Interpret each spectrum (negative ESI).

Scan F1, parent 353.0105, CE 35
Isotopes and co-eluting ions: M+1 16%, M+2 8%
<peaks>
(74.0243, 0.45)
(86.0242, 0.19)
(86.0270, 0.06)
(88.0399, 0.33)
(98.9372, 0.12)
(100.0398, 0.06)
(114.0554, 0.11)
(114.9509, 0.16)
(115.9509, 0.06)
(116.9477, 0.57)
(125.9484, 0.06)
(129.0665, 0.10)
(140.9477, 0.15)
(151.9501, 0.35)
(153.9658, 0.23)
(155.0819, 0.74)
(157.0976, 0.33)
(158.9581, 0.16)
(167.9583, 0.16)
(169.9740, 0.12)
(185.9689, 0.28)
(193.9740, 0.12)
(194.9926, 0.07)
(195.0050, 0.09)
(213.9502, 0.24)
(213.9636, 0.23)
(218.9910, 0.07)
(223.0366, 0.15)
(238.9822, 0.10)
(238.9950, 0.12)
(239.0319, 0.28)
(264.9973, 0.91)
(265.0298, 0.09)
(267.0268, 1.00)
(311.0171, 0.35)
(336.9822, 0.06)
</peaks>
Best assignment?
Unassigned. Observed at 79 s.

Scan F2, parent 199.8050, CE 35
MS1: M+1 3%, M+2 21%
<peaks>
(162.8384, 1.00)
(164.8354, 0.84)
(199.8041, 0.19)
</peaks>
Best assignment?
Reads as inorganic or metal-containing ion. Observed at 77 s.

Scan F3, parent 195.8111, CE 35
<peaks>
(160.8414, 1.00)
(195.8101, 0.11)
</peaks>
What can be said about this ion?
Reads as inorganic or metal-containing ion. Observed at 77 s.

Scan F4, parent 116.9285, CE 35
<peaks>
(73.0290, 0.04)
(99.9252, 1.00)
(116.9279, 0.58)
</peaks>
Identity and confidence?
Reads as inorganic or metal-containing ion. A better scan would help confirm this. Observed at 78 s.

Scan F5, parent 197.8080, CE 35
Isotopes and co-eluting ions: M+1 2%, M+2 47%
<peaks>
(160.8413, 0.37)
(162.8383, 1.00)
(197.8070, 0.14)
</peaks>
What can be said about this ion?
Reads as inorganic or metal-containing ion. A better scan would help confirm this. Observed at 76 s.

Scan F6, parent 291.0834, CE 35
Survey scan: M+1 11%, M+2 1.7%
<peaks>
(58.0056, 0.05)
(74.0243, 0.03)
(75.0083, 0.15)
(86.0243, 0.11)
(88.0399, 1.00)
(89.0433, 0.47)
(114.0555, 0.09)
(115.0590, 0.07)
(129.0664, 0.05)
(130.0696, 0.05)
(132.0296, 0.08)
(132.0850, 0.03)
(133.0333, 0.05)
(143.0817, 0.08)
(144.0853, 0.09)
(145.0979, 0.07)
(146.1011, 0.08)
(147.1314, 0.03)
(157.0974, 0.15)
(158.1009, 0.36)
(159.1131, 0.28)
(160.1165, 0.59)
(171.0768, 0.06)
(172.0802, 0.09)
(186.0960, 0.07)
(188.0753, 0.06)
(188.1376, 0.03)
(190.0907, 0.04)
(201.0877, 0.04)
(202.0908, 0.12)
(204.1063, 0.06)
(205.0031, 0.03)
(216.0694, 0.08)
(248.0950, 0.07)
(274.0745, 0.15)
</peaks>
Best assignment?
Likely EDTA, O=C(O)CN(CCN(CC(=O)O)CC(=O)O)CC(=O)O or a close isomer (C10H16N2O8, [M-H]-). Much of the strong signal is not assigned to this ion. Observed at 78 s.

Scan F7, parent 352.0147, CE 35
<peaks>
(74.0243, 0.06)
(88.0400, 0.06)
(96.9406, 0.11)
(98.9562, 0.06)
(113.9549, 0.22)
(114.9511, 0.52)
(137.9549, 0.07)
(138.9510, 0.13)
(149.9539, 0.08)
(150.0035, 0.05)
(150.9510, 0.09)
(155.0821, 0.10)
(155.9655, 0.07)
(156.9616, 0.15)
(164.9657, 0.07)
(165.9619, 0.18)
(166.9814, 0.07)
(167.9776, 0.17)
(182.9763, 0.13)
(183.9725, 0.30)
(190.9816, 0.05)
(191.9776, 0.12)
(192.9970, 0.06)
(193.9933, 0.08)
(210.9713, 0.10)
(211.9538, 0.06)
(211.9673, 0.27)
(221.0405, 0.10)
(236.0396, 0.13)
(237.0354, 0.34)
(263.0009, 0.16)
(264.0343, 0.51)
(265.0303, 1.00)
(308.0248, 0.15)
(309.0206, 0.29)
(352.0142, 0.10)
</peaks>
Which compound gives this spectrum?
No annotation. Observed at 78 s.

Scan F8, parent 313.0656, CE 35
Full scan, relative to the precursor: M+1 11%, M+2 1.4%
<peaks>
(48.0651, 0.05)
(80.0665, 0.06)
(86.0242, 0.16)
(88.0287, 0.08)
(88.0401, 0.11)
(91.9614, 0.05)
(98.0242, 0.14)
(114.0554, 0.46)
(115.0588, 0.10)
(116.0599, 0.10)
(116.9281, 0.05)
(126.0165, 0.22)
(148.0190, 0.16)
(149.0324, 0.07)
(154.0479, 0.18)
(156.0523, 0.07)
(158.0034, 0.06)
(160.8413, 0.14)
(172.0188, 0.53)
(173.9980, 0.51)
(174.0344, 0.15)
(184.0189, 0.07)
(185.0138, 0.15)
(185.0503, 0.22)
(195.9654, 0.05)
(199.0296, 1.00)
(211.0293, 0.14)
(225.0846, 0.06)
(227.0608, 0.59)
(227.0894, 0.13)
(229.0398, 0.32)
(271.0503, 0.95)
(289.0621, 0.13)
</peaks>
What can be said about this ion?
Ion formula probably C10H14N2NaO8-. Another ion of the same compound would help confirm this. Observed at 76 s.

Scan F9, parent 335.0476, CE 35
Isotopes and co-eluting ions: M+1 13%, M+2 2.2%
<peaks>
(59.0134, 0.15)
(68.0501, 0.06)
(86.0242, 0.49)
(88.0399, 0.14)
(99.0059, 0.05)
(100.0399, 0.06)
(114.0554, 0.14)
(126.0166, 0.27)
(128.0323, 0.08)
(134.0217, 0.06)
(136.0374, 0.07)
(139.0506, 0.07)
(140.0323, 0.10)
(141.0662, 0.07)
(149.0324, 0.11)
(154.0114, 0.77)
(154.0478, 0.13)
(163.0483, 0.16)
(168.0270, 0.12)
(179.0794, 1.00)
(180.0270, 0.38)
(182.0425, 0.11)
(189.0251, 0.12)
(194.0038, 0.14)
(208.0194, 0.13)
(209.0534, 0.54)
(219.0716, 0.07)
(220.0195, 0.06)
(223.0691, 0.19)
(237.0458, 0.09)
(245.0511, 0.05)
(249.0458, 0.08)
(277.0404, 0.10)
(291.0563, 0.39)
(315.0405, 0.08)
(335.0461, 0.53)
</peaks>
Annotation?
Precursor loses CO2 to 291.0563. Observed at 77 s.

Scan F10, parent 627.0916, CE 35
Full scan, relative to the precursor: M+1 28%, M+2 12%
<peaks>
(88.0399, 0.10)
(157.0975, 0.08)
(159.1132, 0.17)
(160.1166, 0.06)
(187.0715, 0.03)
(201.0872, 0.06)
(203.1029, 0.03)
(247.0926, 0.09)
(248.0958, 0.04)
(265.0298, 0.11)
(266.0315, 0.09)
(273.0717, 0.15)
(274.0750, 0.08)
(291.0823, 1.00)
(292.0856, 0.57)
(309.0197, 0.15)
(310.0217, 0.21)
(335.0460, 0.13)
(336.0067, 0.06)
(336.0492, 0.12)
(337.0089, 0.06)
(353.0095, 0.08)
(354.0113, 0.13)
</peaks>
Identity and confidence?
Unassigned. Observed at 78 s.

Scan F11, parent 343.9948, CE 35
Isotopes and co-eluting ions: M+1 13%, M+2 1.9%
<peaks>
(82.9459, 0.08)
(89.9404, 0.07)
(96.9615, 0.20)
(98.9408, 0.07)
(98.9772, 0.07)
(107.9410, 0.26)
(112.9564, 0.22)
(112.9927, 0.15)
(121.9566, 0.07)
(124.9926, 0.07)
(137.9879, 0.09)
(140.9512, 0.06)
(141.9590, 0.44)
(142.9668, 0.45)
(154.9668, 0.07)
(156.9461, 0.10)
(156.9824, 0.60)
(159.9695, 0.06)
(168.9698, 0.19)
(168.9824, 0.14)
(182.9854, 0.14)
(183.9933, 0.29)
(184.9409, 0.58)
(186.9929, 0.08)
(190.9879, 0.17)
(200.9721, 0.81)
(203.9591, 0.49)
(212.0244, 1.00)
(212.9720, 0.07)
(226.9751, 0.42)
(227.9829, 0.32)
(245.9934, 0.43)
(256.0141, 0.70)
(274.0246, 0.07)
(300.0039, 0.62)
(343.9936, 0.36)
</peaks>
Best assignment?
Reads as inorganic or metal-containing ion. Observed at 76 s.

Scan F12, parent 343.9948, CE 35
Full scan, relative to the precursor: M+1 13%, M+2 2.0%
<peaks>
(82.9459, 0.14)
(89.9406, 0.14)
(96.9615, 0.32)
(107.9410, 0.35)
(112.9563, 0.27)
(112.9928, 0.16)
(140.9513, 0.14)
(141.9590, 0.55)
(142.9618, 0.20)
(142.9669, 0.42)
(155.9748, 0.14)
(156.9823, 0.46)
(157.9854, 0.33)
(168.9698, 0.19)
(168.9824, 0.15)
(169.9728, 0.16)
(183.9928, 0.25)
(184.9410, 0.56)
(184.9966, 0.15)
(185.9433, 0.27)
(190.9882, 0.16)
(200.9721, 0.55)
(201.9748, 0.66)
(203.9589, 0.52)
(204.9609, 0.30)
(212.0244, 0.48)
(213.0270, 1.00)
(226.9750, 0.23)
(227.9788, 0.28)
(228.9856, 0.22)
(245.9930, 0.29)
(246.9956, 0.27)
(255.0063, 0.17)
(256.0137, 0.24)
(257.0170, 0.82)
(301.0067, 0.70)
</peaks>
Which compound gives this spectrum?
Reads as inorganic or metal-containing ion. Observed at 77 s.

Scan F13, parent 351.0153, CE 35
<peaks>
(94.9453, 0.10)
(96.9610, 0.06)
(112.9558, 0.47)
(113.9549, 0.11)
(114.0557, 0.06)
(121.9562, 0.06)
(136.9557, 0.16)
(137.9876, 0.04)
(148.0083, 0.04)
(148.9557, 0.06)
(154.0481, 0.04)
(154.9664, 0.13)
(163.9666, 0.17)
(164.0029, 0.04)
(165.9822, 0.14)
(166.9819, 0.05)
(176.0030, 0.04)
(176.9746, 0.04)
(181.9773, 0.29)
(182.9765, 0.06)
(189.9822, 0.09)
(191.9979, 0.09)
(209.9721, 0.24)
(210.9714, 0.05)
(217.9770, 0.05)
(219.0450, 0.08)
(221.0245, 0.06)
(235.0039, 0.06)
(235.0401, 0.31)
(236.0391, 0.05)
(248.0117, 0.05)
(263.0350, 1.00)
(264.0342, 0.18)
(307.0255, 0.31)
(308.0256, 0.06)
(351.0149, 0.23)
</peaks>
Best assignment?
Formula candidates: C12H13Cl2N2O6- (score 0.20, explains 81%). Observed at 78 s.

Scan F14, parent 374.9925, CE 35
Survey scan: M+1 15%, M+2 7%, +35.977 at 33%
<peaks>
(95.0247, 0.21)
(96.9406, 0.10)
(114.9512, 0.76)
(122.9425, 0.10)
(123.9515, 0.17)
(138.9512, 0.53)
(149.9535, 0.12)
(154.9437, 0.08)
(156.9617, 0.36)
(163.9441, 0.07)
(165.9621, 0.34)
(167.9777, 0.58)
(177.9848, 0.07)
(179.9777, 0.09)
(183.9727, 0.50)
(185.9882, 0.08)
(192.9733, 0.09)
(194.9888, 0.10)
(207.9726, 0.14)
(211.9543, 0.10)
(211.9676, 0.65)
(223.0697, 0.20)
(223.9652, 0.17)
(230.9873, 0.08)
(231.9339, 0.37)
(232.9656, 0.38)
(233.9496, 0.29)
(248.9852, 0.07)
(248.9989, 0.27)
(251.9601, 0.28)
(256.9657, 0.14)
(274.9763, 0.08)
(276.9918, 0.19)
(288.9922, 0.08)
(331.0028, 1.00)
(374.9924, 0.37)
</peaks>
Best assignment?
Reads as inorganic or metal-containing ion. Observed at 76 s.

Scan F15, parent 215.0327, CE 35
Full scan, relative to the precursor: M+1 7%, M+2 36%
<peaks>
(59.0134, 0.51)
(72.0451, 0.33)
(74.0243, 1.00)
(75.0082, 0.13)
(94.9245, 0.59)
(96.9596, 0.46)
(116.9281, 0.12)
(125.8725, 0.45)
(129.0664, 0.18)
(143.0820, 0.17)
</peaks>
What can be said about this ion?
Unassigned. Observed at 77 s.

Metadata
Source: Homo sapiens
MS platform: Thermo Orbitrap Fusion Lumos Tribrid
Preparation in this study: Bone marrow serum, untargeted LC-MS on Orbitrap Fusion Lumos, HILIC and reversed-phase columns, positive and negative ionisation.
Sample: clinical group: leukemia, short-term responder to CD19 CAR T therapy; time: day 28 after CAR T infusion; method: reversed-phase negative; material: bone marrow serum; treatment: CD19 CAR T cell therapy
Dataset: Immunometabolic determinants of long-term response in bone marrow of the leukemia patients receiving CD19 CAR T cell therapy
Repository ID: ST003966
